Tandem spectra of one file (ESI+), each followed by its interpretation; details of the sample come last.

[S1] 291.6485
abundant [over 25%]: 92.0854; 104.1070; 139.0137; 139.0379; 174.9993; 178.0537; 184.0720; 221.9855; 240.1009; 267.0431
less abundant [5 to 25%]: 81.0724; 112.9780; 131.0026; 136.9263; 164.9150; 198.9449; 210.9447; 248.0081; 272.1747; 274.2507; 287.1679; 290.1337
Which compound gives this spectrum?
Unknown. Retention time: 233 s.

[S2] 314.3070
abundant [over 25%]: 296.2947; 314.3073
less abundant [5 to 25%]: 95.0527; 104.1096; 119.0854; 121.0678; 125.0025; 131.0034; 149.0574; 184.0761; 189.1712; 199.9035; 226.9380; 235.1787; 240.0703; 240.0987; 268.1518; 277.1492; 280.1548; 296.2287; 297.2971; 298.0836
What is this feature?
Ion formula probably C19H40NO2+. Retention time: 237 s.

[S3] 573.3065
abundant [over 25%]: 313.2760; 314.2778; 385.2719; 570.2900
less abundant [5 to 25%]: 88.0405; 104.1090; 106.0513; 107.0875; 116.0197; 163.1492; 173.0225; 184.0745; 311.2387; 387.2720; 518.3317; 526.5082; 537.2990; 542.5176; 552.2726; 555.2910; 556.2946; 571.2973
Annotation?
A weak lead: LPI 16:0, C25H49O12P, [M+H]+. Confidence 0.58. Retention time: 237 s.

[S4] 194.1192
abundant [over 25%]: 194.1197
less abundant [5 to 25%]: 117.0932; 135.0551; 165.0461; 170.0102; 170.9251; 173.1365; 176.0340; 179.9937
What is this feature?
Ion formula probably C11H16NO2+. A better scan would help confirm this. Retention time: 239 s.

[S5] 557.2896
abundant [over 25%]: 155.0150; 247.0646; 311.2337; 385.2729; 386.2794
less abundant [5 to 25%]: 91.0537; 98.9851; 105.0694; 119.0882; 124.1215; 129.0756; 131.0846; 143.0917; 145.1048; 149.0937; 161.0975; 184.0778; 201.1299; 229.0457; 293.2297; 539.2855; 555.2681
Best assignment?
Losses from the precursor: H2O to 539.2855. Ion formula probably C28H46O9P+. A better scan would help confirm this. Retention time: 245 s.

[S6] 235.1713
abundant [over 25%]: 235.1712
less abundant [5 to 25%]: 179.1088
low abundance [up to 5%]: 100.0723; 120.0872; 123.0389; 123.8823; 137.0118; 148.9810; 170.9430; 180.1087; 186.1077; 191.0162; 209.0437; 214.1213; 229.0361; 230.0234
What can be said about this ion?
Losses from the precursor: C4H8 to 179.1088. Tentatively 3,5-Ditert-butyl-4-hydroxybenzaldehyde, CC(C)(C)c1cc(C=O)cc(C(C)(C)C)c1O (C15H22O2, [M+H]+). A better scan would help confirm this. Confidence 0.68. Retention time: 248 s.
Ranked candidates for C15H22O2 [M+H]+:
  3,5-Ditert-butyl-4-hydroxybenzaldehyde, CC(C)(C)c1cc(C=O)cc(C(C)(C)C)c1O (0.68)
  3,5-Di-tert-butylsalicylaldehyde, CC(C)(C)c1cc(C=O)c(O)c(C(C)(C)C)c1 (0.17)
  none of these (0.15)

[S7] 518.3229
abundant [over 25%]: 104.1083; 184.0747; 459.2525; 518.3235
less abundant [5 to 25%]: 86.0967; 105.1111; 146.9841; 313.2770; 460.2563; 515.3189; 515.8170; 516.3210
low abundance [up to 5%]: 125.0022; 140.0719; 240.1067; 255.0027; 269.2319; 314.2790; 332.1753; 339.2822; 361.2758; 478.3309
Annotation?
Losses from the precursor: C3H9N to 459.2525. Probably LPC 16:0, C24H50NO7P, as [M+Na]+. Confidence 0.87. Retention time: 248 s.

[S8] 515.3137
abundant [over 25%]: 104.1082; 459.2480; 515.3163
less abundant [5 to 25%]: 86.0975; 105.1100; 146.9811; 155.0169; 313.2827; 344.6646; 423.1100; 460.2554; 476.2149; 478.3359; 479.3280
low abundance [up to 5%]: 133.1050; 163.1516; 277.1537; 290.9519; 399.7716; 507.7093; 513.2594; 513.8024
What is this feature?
By mass alone: 104.1082 C5H14NO+, 86.0975 C5H12N+. Retention time: 249 s.

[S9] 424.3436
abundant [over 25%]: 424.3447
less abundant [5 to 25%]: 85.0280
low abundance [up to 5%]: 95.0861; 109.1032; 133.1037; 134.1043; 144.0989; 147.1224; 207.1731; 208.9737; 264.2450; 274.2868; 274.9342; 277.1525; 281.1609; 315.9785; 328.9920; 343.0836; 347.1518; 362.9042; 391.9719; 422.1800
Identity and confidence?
Ion formula probably C25H46NO4+. Retention time: 251 s.

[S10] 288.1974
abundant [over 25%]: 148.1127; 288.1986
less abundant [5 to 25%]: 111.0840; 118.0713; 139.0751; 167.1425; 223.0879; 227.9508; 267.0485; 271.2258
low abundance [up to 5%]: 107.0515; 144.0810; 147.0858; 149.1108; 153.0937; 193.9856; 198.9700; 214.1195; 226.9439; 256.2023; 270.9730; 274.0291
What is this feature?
Ion formula probably C18H26NO2+. A better scan would help confirm this. Confidence 0.80. Retention time: 253 s.

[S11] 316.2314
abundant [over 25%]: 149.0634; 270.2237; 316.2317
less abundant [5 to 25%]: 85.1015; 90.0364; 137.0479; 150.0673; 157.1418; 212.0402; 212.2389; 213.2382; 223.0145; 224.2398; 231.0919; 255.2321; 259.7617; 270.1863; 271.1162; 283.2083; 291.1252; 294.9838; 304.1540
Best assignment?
By mass alone: 85.1015 C6H13+. Retention time: 256 s.

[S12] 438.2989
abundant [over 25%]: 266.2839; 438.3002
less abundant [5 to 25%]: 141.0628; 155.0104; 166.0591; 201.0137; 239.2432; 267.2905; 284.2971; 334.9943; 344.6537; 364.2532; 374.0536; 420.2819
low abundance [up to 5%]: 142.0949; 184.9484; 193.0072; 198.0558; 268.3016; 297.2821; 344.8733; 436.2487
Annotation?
A weak lead: LPE O-16:1, C21H44NO6P, [M+H]+. Retention time: 258 s.

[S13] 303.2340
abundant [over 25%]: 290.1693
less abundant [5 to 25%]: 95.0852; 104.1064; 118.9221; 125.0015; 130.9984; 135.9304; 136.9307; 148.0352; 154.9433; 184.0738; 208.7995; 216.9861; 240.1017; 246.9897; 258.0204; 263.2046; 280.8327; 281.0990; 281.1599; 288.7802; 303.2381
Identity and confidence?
Ion formula probably C20H31O2+. A better scan would help confirm this. Much of the strong signal is not assigned to this ion. Retention time: 258 s.

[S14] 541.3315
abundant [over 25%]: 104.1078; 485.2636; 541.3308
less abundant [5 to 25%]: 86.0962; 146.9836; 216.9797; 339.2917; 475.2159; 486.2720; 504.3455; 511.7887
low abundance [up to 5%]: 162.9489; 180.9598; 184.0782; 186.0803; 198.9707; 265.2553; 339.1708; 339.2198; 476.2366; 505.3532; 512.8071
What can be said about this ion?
By mass alone: 104.1078 C5H14NO+, 86.0962 C5H12N+. Retention time: 259 s.

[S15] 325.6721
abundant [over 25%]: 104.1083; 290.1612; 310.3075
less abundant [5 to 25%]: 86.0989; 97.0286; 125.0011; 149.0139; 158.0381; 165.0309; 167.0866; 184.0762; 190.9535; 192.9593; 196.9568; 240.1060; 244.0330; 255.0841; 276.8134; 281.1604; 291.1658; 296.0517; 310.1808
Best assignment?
By mass alone: 104.1083 C5H14NO+. Retention time: 259 s.

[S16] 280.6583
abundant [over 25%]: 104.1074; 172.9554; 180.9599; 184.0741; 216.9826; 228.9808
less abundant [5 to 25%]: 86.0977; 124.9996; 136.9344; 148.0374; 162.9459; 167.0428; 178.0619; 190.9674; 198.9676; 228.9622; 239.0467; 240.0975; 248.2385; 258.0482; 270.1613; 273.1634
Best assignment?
Not annotated. Retention time: 259 s.

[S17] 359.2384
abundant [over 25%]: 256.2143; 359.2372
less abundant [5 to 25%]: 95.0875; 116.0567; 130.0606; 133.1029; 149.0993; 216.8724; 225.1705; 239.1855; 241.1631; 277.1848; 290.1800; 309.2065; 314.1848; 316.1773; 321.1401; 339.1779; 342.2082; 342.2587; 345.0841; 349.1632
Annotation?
By mass alone: 133.1029 C10H13+, 95.0875 C7H11+. Retention time: 262 s.

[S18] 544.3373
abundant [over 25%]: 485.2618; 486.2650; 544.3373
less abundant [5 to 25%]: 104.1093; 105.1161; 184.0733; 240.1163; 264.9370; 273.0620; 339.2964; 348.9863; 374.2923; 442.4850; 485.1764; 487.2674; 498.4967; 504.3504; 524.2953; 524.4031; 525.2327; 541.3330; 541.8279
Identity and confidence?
Ion formula probably C26H52NNaO7P+. Retention time: 264 s.

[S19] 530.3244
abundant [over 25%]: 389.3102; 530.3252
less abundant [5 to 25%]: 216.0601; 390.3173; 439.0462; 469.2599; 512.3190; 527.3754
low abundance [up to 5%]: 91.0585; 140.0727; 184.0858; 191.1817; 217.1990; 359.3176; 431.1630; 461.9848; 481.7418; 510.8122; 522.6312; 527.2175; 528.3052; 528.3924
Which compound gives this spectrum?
Losses from the precursor: H2O to 512.3190, C2H8NO4P to 389.3102. A weak lead: LPE 22:4, C27H48NO7P, [M+H]+. Confidence 0.54. Retention time: 265 s.

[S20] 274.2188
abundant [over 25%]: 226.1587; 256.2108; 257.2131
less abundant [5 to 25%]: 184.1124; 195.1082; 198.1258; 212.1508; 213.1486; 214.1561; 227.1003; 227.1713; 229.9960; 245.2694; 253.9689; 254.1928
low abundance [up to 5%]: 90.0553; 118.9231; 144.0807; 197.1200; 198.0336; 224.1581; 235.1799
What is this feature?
Losses from the precursor: H2O to 256.2108. Ion formula probably C18H28NO+. A better scan would help confirm this. Confidence 0.72. Retention time: 268 s.

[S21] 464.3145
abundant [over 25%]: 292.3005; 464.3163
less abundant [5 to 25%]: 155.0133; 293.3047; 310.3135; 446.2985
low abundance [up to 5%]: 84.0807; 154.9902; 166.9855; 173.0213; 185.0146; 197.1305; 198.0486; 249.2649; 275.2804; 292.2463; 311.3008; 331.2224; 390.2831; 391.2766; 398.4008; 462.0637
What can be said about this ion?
A weak lead: LPE O-18:2, C23H46NO6P, [M+H]+. Confidence 0.58. Retention time: 269 s.

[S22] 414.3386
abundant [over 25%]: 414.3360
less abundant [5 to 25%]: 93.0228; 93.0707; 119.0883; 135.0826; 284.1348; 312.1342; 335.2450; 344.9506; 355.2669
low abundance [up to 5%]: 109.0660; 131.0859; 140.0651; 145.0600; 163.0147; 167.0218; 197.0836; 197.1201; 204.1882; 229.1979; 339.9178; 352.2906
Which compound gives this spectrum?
Losses from the precursor: C3H9N to 355.2669. Ion formula probably C27H44NO2+. Retention time: 271 s.

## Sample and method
Source: Mus musculus
Mass spectrometer: maXis
Material: brain
Treatment: poly I:C, Streptococcus
Dataset: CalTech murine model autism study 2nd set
